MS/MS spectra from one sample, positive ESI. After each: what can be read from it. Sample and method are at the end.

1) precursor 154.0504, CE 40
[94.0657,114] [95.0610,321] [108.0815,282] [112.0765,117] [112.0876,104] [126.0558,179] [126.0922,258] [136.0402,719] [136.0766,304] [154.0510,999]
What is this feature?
Likely formula C7H7NO3 ([M+H]+, ion C7H8NO3+).

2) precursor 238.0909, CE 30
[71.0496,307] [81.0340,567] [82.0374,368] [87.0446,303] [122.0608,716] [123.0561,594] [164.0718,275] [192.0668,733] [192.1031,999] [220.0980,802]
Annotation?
Tentative composition C11H13N2O4+. What was isolated is the M+1 isotope of that ion. Confidence 0.69.

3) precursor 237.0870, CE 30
[72.0813,72] [81.0340,999][C5H5O+ loss of C6H8N2O3] [84.0450,50][C4H6NO+ loss of C7H7NO3] [86.0969,62] [138.0534,267] [140.0691,198] [163.1241,96] [191.0823,71][C10H11N2O2+ loss of CH2O2] [192.0665,46][C10H10NO3+ loss of CH3NO] [237.0877,383][C11H13N2O4+ precursor]
What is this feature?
Tentatively Formylkynurenine, NC(CC(=O)c1ccccc1NC=O)C(=O)O or a related isomer (C11H12N2O4, [M+H]+). A better scan would help confirm this. Confidence 0.59.
Structure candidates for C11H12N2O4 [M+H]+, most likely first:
  Formylkynurenine, NC(CC(=O)c1ccccc1NC=O)C(=O)O (0.17)
  something else (0.83)

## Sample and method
Acquired on: Thermo Orbitrap Exploris 480
Preparation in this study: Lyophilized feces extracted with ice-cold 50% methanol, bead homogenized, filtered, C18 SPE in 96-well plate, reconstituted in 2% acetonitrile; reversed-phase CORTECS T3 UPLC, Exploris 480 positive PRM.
Run details: material: feces; extract: 50% methanol, C18 solid phase extraction; clinical group: healthy control; condition: Control; sample source: Fecal sample
Title: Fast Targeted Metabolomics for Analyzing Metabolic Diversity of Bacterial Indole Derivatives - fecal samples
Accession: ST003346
